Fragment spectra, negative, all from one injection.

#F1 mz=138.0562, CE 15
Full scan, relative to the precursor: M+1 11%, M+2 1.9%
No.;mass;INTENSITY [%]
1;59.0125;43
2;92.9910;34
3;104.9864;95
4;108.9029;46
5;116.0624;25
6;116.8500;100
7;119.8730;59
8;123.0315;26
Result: Best ion formula, uncertain: C7H8NO2-. Much of the strong signal is not assigned to this ion. Retention 2.0 min.

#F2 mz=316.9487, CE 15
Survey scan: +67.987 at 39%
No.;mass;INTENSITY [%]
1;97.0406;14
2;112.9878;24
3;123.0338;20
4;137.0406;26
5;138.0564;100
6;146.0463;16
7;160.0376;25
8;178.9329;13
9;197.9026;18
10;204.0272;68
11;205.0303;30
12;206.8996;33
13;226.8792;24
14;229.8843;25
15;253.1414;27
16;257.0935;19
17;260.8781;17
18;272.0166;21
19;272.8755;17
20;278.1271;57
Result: Not annotated. Retention 2.1 min.

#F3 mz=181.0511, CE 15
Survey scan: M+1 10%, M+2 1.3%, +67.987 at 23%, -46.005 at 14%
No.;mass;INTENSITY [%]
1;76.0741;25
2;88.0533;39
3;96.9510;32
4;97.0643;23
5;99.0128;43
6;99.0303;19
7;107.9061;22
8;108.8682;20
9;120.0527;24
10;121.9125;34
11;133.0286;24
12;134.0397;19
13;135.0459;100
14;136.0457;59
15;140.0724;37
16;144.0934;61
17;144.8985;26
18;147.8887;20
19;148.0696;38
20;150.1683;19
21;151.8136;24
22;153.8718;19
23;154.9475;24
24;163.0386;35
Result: Precursor loses CH2O2 to 135.0459. The ion is C9H9O4-. Much of the strong signal is not assigned to this ion. Retention 2.0 min.

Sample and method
MS platform: Waters SYNAPT G2-S
